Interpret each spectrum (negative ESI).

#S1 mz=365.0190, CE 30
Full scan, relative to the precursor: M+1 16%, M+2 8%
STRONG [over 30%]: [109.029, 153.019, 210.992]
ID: The ion is C12H13O11S-. A better scan would help confirm this. Retention time: 84 s.
Peak assignments: 109.029 = C6H5O2- | 153.019 = C7H5O4- | 210.992 = C5H7O7S- (loss of C7H6O4)

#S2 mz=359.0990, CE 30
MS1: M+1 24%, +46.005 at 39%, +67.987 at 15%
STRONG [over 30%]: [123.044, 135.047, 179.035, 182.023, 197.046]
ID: Tentatively O=C(O)C(O)Cc1ccc(OC2OC(CO)C(O)C(O)C2O)c(O)c1 or a related isomer (C15H20O10, [M-H]-). Retention time: 71 s.
Peak assignments: 123.044 = C7H7O2- | 179.035 = C9H7O4- (loss of C6H12O6) | 197.046 = C9H9O5- (loss of C6H10O5)

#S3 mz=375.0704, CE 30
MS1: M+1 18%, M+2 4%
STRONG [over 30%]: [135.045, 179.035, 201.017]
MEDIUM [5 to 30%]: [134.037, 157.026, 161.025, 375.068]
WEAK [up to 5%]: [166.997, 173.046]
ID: [M+Na-2H]- of C16H18O9; probably Chlorogenic Acid, O=C(C=Cc1ccc(O)c(O)c1)OC1CC(O)(C(=O)O)CC(O)C1O or a near isomer. Class: Cinnamic acids and derivatives. Another ion of the same compound would help confirm this. Retention time: 95 s.
Peak assignments: 134.037 = C8H6O2-• | 135.045 = C8H7O2- | 157.026 = C8H6NaO2- | 173.046 = C7H9O5- | 179.035 = C9H7O4- (loss of C7H9NaO5) | 201.017 = C9H6NaO4- (loss of C7H10O5) | 375.068 = precursor

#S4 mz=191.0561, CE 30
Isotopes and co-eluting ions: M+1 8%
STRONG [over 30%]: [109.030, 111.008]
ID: Tentatively Quinic acid, O=C(O)C1(O)CC(O)C(O)C(O)C1 (C7H12O6, [M-H]-). Retention time: 86 s.
Possible structures for C7H12O6 [M-H]- (probability): Quinic acid, O=C(O)C1(O)CC(O)C(O)C(O)C1 (56%) | something else (44%)
Peak assignments: 109.030 = C6H5O2- (loss of CH6O4) | 111.008 = C5H3O3- (loss of C2H8O3)

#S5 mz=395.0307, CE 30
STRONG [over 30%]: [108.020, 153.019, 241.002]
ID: The ion is C13H15O12S-. Retention time: 73 s.
Peak assignments: 153.019 = C7H5O4- | 241.002 = C6H9O8S- (loss of C7H6O4)

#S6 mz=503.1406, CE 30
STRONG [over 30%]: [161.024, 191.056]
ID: Best ion formula, uncertain: C21H27O14-. A better scan would help confirm this. Retention time: 65 s.
Possible structures (probability): O=C(C=Cc1ccc(O)c(O)c1)OC1C(OC2(CO)OC(CO)C(O)C2O)OC(CO)C(O)C1O as [M-H]- (28%) | CC(=O)OCC(COC(=O)C=Cc1ccc(O)c(O)c1)OC1OC(CO)C(O)C(O)C1O as [M+HCOO]- (10%) | O=C(C=Cc1ccc(O)c(O)c1)OCC1OC(OC2C(O)OC(CO)C(O)C2O)C(O)C(O)C1O as [M-H]- (4%) | something else (58%)
Peak assignments: 161.024 = C9H5O3- | 191.056 = C7H11O6-

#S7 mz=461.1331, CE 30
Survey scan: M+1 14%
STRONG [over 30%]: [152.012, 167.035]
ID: C19H25O13-; most likely C19H26O13 as [M-H]-. No structure assigned. Retention time: 99 s.
Peak assignments: 152.012 = C7H4O4-• | 167.035 = C8H7O4-

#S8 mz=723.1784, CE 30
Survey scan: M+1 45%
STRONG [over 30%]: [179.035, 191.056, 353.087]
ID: Best ion formula, uncertain: C32H35O19-. Class: Organooxygen compounds. Retention time: 82 s.
Peak assignments: 179.035 = C9H7O4- | 191.056 = C7H11O6- | 353.087 = C16H17O9-

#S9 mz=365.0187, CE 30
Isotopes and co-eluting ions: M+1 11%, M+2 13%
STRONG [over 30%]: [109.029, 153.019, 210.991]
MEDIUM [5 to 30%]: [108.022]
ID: The ion is C12H13O11S-. A better scan would help confirm this. Retention time: 94 s.
Peak assignments: 108.022 = C6H4O2-• | 109.029 = C6H5O2- | 153.019 = C7H5O4- | 210.991 = C5H7O7S- (loss of C7H6O4)

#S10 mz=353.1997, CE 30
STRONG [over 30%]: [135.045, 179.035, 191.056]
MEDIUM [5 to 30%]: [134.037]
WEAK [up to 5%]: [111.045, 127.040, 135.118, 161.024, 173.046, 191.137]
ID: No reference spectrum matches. Tentative formulas, best first: C16H33O6S- (score 0.10, explains 84%). The spectrum may be mixed. Retention time: 77 s.

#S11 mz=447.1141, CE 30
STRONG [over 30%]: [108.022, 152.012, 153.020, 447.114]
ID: Tentatively O=C(O)c1cc(OC2OC(CO)C(O)C(O)C2OC2OCC(O)(CO)C2O)ccc1O or a related isomer (C18H24O13, [M-H]-). Class: Organooxygen compounds. Retention time: 95 s.
Peak assignments: 108.022 = C6H4O2-• | 152.012 = C7H4O4-• | 153.020 = C7H5O4- | 447.114 = precursor

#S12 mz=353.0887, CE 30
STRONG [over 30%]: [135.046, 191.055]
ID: [M-H]- of C16H18O9, probably Chlorogenic Acid, O=C(C=Cc1ccc(O)c(O)c1)OC1CC(O)(C(=O)O)CC(O)C1O. Class: Cinnamic acids and derivatives. Retention time: 72 s.
Possible structures for C16H18O9 [M-H]- (probability): Chlorogenic Acid, O=C(C=Cc1ccc(O)c(O)c1)OC1CC(O)(C(=O)O)CC(O)C1O (84%) | Cryptochlorogenic acid, O=C(C=Cc1ccc(O)c(O)c1)OC1C(O)CC(O)(C(=O)O)CC1O (4%) | something else (12%)
Peak assignments: 135.046 = C8H7O2- | 191.055 = C7H11O6- quinate

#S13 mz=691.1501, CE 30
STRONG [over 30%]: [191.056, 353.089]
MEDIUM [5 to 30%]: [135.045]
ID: Best ion formula, uncertain: C31H31O18-. A better scan would help confirm this. Retention time: 96 s.
Peak assignments: 135.045 = C8H7O2- | 191.056 = C7H11O6- | 353.089 = C16H17O9-

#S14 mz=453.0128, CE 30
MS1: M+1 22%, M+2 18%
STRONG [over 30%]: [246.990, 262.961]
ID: Reads as inorganic or metal-containing ion. A better scan would help confirm this. Retention time: 80 s.

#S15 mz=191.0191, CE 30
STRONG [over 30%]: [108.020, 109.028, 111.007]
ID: The ion is C6H7O7-. A better scan would help confirm this. The spectrum may be mixed. Retention time: 88 s.

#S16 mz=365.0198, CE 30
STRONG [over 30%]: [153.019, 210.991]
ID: The ion is C12H13O11S-. Retention time: 62 s.
Peak assignments: 153.019 = C7H5O4- | 210.991 = C5H7O7S- (loss of C7H6O4)

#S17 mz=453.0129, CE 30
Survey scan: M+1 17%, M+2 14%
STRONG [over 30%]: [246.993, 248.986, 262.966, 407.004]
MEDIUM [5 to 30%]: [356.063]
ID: Reads as inorganic or metal-containing ion. A better scan would help confirm this. Retention time: 91 s.

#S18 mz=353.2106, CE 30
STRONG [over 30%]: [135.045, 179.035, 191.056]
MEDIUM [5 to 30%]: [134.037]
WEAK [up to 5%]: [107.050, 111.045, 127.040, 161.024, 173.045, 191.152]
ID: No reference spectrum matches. Tentative formulas, best first: C16H34O6P- (score 0.90, explains 89%). Top candidate: [M-H]- of C16H35O6P. The spectrum may be mixed. Retention time: 90 s.

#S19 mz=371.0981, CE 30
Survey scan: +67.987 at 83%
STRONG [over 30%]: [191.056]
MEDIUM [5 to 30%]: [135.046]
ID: C16H19O10-; most likely C16H20O10 as [M-H]-. No structure assigned. Class: Organooxygen compounds. Retention time: 66 s.
Possible structures for C16H20O10 [M-H]- (probability): O=C(CC(O)c1ccc(O)c(O)c1)OC1CC(O)(C(=O)O)CC(O)C1O (25%) | O=C(O)C(Cc1ccc(O)c(O)c1)OC1CC(O)(C(=O)O)CC(O)C1O (3%) | something else (72%)
Peak assignments: 135.046 = C8H7O2- | 191.056 = C7H11O6- (loss of C9H8O4)

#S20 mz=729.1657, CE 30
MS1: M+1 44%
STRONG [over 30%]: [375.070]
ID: The ion is C32H34NaO18-. Another ion of the same compound would help confirm this. Retention time: 77 s.

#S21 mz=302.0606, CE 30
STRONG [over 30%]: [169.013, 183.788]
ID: Best ion formula, uncertain: C12H13O9-. What was isolated is the M+1 isotope of that ion. Retention time: 74 s.

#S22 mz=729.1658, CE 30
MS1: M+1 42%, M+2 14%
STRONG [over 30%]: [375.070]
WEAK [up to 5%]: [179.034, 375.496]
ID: The ion is C32H34NaO18-. Another ion of the same compound would help confirm this. Retention time: 98 s.

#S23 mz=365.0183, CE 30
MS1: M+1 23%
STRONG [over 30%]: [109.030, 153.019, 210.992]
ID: The ion is C12H13O11S-. A better scan would help confirm this. Retention time: 73 s.
Peak assignments: 109.030 = C6H5O2- | 153.019 = C7H5O4- | 210.992 = C5H7O7S- (loss of C7H6O4)

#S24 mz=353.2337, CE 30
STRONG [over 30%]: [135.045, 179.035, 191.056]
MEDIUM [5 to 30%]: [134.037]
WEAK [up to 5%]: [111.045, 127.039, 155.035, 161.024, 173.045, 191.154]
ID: The ion is C20H33O5-. The spectrum may be mixed. Retention time: 92 s.
Possible structures for C20H34O5 [M-H]- (probability): CC1CCC2(CO)C(C(=O)O)=CCCC2C1(C)CCC(CO)CCO (27%) | something else (73%)
Peak assignments: 135.045 = C8H7O2- | 161.024 = C9H5O3- (loss of C11H28O2) | 179.035 = C9H7O4- (loss of C11H26O)

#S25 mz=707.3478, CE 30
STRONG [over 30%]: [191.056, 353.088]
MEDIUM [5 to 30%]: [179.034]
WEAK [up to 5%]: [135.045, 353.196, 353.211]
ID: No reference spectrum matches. Tentative formulas, best first: C33H55O16- (score 0.39, explains 96%); C40H51O11- (score 0.15, explains 96%). The spectrum may be mixed. Retention time: 89 s.

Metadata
Organism or sample type: Ipomoea batatas
Mass spectrometer: Shimadzu LCMS-9030
Method: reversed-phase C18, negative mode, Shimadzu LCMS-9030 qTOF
Extract: 80% methanol
Strain: Jane
Material: leaves
Run details: sample source: leaves Biological Replication
Title: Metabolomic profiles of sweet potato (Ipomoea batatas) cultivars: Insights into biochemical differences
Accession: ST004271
